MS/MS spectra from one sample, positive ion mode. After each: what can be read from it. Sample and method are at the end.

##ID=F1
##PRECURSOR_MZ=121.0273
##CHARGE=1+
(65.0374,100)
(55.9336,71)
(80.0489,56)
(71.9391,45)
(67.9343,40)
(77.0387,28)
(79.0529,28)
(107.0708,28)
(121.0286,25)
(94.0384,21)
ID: Likely formula C7H4O2 ([M+H]+, ion C7H5O2+). Some main peaks are unassigned, so the spectrum may be mixed. Eluted at 771 s.

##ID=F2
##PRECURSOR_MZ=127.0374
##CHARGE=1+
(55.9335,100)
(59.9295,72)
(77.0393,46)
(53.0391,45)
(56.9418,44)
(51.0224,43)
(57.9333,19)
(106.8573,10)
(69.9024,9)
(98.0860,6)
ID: Best ion formula, uncertain: C6H7O3+. A better scan would help confirm this. Some main peaks are unassigned, so the spectrum may be mixed. Eluted at 719 s.

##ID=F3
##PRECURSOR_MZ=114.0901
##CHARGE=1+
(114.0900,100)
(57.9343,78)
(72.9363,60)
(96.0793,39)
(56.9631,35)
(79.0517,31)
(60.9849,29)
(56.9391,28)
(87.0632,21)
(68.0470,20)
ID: Composition C6H12NO+; not identified further. A better scan would help confirm this. Some main peaks are unassigned, so the spectrum may be mixed. Eluted at 756 s.

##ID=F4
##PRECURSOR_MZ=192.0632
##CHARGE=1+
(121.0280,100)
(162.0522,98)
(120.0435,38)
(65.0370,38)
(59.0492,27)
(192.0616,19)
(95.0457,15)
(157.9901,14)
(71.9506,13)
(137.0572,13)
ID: Best ion formula, uncertain: C10H10NO3+. A better scan would help confirm this. Eluted at 764 s.

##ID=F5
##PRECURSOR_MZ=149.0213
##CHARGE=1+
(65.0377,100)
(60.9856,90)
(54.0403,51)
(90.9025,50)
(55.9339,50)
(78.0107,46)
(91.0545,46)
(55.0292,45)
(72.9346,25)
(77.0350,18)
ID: Best ion formula, uncertain: C8H5O3+. A better scan would help confirm this. Some main peaks are unassigned, so the spectrum may be mixed. Eluted at 784 s.

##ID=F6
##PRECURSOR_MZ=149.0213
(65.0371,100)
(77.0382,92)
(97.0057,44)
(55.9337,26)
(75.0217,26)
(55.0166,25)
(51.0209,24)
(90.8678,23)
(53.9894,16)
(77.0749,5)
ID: Best ion formula, uncertain: C8H5O3+. A better scan would help confirm this. Estimated probability 0.71. Eluted at 726 s.
Assigned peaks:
  m/z 65.0371 C5H5+ (loss of C3O3)
  m/z 77.0382 C6H5+ (loss of C2O3)

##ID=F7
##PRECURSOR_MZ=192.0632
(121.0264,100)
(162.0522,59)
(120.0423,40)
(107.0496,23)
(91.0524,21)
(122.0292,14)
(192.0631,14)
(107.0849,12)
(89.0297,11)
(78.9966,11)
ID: Best ion formula, uncertain: C10H10NO3+. A better scan would help confirm this. Eluted at 731 s.

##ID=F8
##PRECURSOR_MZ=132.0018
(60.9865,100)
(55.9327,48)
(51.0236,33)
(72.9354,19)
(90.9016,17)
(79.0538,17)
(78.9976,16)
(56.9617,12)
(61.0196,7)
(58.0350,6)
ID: Likely inorganic or metal-containing ion. A better scan would help confirm this. Estimated probability 0.78. Eluted at 739 s.

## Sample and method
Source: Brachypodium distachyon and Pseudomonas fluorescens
MS platform: 6520 Quadrupole Time-of-Flight LC/MS
Strain: Bd21 and SBW25
Material: plant growth solution
Dataset: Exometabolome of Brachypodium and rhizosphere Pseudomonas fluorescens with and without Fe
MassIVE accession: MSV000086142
